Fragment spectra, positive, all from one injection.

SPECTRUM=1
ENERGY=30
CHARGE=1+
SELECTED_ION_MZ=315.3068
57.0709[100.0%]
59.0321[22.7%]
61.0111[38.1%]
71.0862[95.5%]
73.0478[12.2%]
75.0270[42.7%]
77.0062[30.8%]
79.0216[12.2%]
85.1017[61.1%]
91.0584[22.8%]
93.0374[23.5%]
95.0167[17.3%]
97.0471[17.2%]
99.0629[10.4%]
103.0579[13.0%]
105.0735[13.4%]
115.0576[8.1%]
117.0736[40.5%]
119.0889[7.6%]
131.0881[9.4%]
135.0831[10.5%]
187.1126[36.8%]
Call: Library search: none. No formula scored well. Fragments with one fitting formula: 85.1017 C6H13+, 71.0862 C5H11+. Observed at 15.9 min.

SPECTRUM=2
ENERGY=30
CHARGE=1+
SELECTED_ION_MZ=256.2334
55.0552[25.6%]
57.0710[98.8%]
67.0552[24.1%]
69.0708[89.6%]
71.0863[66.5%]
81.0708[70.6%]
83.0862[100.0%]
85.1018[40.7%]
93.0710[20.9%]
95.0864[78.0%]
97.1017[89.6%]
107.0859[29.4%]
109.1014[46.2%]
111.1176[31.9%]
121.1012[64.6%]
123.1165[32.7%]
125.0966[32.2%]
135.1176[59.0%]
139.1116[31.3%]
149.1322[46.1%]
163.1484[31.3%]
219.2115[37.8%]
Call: Tentative composition C16H31O2+. The selected precursor is its M+1 isotope peak. (p = 0.83). Observed at 16.1 min.

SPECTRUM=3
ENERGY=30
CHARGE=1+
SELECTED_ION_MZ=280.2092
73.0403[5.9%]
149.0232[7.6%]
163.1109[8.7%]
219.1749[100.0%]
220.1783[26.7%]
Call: Ion C16H27N2O2+, likely [M+H]+ of C16H26N2O2; structure open. Class: Benzene and substituted derivatives. The selected precursor is its M+1 isotope peak. (p = 0.91). Observed at 15.4 min.

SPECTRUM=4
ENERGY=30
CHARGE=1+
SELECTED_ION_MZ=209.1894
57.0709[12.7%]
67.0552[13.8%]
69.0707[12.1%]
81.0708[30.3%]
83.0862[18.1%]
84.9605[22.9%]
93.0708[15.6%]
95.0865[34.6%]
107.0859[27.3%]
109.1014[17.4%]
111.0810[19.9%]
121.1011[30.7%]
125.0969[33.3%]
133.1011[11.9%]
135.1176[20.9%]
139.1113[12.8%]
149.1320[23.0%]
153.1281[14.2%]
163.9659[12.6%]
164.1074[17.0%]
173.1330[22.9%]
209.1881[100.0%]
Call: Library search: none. No formula scored well. Precursor loses C4H8 to 153.1281. Fragments with one fitting formula: 153.1281 C10H17O+, 135.1176 C10H15+, 125.0969 C8H13O+, 121.1011 C9H13+, 111.0810 C7H11O+, 109.1014 C8H13+, 107.0859 C8H11+, 93.0708 C7H9+, 83.0862 C6H11+, 69.0707 C5H9+. Observed at 15.8 min.

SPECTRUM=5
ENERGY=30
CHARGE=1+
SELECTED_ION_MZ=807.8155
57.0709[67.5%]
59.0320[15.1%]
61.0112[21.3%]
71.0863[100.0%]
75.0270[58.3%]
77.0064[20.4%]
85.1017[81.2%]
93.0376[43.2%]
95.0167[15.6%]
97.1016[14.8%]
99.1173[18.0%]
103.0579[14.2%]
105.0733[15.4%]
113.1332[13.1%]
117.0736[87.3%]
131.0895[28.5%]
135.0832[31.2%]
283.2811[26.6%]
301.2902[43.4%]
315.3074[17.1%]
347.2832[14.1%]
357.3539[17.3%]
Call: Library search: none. No formula scored well. Fragments with one fitting formula: 113.1332 C8H17+, 99.1173 C7H15+, 97.1016 C7H13+, 85.1017 C6H13+, 71.0863 C5H11+. Observed at 15.8 min.

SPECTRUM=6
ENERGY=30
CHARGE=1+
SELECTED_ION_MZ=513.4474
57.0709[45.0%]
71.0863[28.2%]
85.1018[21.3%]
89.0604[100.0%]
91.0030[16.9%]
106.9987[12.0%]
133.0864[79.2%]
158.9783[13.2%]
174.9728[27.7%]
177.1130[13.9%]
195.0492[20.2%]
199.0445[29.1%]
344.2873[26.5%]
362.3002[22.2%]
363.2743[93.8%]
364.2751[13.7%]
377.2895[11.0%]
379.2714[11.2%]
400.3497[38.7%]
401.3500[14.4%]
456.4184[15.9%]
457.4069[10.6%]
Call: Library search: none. No formula scored well. Fragments with one fitting formula: 133.0864 C6H13O3+, 89.0604 C4H9O2+, 85.1018 C6H13+, 71.0863 C5H11+. Observed at 17.4 min.

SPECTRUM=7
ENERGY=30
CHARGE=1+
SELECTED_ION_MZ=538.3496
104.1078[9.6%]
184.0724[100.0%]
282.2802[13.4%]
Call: Ion formula C26H53NO8P+; adduct and structure open. A better scan would help confirm this. Observed at 15.6 min.

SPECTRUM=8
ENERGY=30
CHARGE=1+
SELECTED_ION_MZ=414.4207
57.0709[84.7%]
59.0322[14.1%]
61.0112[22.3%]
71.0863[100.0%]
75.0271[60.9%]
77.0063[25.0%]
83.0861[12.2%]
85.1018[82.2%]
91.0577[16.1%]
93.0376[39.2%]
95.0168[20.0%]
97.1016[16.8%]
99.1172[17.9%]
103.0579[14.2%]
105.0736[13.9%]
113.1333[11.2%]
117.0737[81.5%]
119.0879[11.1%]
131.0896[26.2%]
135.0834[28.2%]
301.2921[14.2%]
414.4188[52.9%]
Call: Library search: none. No formula scored well. Fragments with one fitting formula: 113.1333 C8H17+, 99.1172 C7H15+, 97.1016 C7H13+, 85.1018 C6H13+, 83.0861 C6H11+, 71.0863 C5H11+. Observed at 16.4 min.

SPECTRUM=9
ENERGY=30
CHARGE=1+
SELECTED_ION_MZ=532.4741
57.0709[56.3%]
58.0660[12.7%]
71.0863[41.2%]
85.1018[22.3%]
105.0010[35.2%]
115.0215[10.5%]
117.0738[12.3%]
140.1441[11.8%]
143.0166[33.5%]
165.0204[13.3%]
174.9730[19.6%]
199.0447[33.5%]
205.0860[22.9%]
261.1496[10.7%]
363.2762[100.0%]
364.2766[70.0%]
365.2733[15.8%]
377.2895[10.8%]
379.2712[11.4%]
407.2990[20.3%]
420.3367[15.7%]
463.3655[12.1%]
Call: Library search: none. No formula scored well. Fragments with one fitting formula: 140.1441 C9H18N+, 85.1018 C6H13+, 71.0863 C5H11+. Observed at 16.4 min.

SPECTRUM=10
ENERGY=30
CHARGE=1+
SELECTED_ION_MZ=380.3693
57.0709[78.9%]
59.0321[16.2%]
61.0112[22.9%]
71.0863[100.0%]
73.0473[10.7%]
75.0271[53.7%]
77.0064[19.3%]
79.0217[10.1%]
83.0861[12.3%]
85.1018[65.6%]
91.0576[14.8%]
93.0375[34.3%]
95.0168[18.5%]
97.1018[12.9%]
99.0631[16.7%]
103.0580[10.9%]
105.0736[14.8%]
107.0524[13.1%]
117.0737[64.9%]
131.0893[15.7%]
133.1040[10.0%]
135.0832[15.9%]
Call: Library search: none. No formula scored well. Fragments with one fitting formula: 97.1018 C7H13+, 85.1018 C6H13+, 83.0861 C6H11+, 71.0863 C5H11+. Observed at 16.1 min.

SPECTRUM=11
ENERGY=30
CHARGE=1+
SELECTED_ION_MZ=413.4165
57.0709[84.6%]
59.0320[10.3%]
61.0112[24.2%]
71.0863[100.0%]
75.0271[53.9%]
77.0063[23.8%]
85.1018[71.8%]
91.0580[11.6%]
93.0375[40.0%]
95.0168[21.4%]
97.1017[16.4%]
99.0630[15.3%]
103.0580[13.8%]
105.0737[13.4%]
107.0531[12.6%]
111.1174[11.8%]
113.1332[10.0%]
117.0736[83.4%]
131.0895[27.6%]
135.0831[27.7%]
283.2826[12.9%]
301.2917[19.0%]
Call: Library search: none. No formula scored well. Fragments with one fitting formula: 113.1332 C8H17+, 111.1174 C8H15+, 97.1017 C7H13+, 85.1018 C6H13+, 71.0863 C5H11+. Observed at 15.9 min.

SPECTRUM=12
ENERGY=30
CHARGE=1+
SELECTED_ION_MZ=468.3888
57.0709[21.5%] C4H9+
58.0660[18.9%]
71.0863[17.1%] C5H11+
77.0063[9.3%]
85.1017[10.3%] C6H13+
89.0605[100.0%]
95.0160[10.1%]
97.0473[5.2%]
115.0579[4.3%]
117.0737[10.2%]
131.0882[5.5%]
133.0864[69.4%]
135.0830[4.2%]
177.1131[15.8%]
281.2658[6.9%]
283.1774[14.5%]
299.2762[16.0%]
300.2814[4.7%]
317.2863[20.2%]
318.2904[5.7%]
395.2644[4.4%]
400.3959[5.8%]
Call: Tentative composition C24H54NO7+. (p = 0.66). Observed at 17.3 min.
Possible structures for C24H50O7 [M+NH4]+ (probability): Hexaethylene glycol monododecyl ether, CCCCCCCCCCCCOCCOCCOCCOCCOCCOCCO: 0.38; other: 0.62

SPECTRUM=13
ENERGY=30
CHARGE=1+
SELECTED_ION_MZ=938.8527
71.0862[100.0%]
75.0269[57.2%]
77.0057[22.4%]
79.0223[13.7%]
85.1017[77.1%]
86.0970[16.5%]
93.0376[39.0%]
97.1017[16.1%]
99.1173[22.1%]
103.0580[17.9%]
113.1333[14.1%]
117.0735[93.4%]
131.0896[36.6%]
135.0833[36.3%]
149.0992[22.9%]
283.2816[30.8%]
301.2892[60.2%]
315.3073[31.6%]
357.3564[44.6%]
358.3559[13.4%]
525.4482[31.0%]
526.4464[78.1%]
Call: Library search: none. No formula scored well. Fragments with one fitting formula: 113.1333 C8H17+, 99.1173 C7H15+, 97.1017 C7H13+, 86.0970 C5H12N+, 85.1017 C6H13+, 71.0862 C5H11+. Observed at 16.2 min.

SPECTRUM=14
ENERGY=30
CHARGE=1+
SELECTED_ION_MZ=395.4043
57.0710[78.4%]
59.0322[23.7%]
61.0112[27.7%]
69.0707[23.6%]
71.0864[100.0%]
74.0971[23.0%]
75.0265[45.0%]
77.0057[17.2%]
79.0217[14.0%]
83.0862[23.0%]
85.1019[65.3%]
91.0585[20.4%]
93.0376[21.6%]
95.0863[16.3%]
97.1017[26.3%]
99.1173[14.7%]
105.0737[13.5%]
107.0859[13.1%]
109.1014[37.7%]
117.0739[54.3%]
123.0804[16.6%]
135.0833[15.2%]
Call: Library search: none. No formula scored well. Fragments with one fitting formula: 109.1014 C8H13+, 107.0859 C8H11+, 99.1173 C7H15+, 97.1017 C7H13+, 95.0863 C7H11+, 85.1019 C6H13+, 83.0862 C6H11+, 74.0971 C4H12N+, 69.0707 C5H9+. Observed at 15.6 min.

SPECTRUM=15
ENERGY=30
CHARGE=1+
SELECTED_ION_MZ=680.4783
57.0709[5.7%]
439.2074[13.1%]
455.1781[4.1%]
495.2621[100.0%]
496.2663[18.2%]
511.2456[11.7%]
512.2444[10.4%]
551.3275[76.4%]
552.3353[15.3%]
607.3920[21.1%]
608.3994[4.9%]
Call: Tentative composition C42H67NO4P+. A better scan would help confirm this. Observed at 16.5 min.

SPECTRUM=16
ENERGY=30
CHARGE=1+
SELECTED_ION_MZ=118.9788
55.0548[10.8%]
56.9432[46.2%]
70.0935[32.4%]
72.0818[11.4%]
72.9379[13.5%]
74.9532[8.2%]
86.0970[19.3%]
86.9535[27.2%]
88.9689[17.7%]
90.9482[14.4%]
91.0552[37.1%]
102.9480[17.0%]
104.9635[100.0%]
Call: Likely inorganic or metal-containing ion. (p = 0.80). Observed at 17.3 min.

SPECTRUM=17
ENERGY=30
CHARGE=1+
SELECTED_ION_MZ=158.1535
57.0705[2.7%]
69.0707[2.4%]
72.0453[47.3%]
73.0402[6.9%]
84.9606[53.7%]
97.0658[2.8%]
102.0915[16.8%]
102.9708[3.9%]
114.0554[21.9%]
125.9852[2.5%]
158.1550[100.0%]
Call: Ion C9H20NO+, likely [M+H]+ of C9H19NO; structure open. Observed at 15.4 min.

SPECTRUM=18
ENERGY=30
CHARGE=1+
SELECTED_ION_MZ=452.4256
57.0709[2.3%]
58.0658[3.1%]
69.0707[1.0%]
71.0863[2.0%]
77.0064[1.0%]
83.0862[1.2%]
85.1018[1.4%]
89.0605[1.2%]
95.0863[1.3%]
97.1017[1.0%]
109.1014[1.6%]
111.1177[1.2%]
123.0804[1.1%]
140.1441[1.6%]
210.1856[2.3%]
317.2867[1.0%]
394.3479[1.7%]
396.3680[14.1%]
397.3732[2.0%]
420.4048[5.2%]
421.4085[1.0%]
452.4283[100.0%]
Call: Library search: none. No formula scored well. Fragments with one fitting formula: 140.1441 C9H18N+, 111.1177 C8H15+, 109.1014 C8H13+, 97.1017 C7H13+, 95.0863 C7H11+, 89.0605 C4H9O2+, 85.1018 C6H13+, 83.0862 C6H11+, 71.0863 C5H11+, 69.0707 C5H9+, 58.0658 C3H8N+. Observed at 16.8 min.

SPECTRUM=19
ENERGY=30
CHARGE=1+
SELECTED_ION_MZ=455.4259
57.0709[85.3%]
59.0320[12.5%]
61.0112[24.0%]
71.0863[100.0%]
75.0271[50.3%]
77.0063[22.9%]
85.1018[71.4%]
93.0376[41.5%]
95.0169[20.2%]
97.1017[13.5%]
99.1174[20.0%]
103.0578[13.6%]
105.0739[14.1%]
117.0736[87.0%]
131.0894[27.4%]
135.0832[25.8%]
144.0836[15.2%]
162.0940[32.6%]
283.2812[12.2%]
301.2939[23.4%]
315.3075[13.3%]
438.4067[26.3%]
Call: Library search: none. No formula scored well. Fragments with one fitting formula: 99.1174 C7H15+, 97.1017 C7H13+, 85.1018 C6H13+, 71.0863 C5H11+. Observed at 16.5 min.

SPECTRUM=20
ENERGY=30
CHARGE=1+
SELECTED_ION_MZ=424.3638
57.0710[20.8%] C4H9+
69.0707[7.8%] C5H9+
71.0863[18.1%] C5H11+
77.0063[8.3%]
83.0863[6.0%] C6H11+
85.1019[9.4%] C6H13+
89.0605[100.0%]
95.0168[10.3%]
96.9957[8.6%]
97.1019[6.1%] C7H13+
109.1015[7.5%] C8H13+
117.0737[5.2%]
119.0532[5.3%]
123.1163[5.3%] C9H15+
133.0866[72.9%]
149.0228[10.7%]
151.0965[5.4%] C6H15O4+
177.1133[10.3%]
239.1493[28.6%] C10H23O6+ (loss of C12H27N)
295.2469[5.2%]
299.2773[6.2%]
317.2874[9.2%]
Call: [M+NH4]+ of C22H46O6; a weak lead is Laureth-5, CCCCCCCCCCCCOCCOCCOCCOCCOCCO or something close to it. Class: Organooxygen compounds. (p = 0.65). Observed at 17.2 min.
Possible structures for C22H46O6 [M+NH4]+ (probability): Laureth-5, CCCCCCCCCCCCOCCOCCOCCOCCOCCO: 0.65; CCCCCC(C)CCCCCOCCOCCOCCOCCOCCO: 0.07; CCCCCCCCC(C)CCOCCOCCOCCOCCOCCO: 0.06; CCCCCCC(C)CCCCOCCOCCOCCOCCOCCO: 0.03; other: 0.19

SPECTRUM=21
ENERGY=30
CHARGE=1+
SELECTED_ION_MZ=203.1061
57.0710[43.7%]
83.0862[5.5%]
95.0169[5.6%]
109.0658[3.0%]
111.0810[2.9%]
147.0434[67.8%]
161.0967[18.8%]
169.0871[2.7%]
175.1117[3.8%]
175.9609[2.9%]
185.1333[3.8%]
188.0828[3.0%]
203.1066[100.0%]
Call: Ion formula C13H15O2+; adduct and structure open. A better scan would help confirm this. Observed at 15.3 min.

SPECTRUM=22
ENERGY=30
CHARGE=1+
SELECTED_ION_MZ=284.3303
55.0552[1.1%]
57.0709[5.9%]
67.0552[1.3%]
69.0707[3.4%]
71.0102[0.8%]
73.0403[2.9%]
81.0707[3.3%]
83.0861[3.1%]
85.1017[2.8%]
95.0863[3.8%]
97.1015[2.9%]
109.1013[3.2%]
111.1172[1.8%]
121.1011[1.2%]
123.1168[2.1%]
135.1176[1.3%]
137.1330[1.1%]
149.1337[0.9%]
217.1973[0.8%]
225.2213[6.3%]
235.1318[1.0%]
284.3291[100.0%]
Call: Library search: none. No formula scored well. Fragments with one fitting formula: 85.1017 C6H13+, 83.0861 C6H11+, 81.0707 C6H9+, 73.0403 C2H5N2O+, 69.0707 C5H9+. Observed at 16.8 min.

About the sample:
Organism or sample type: Homo sapiens
Mass spectrometer: Agilent 6545 QTOF
Genotype: KDM2B knockdown (shKDM2B)
Extract: 80% methanol
Material: breast cancer cells
Strain: MDA-MB-231
This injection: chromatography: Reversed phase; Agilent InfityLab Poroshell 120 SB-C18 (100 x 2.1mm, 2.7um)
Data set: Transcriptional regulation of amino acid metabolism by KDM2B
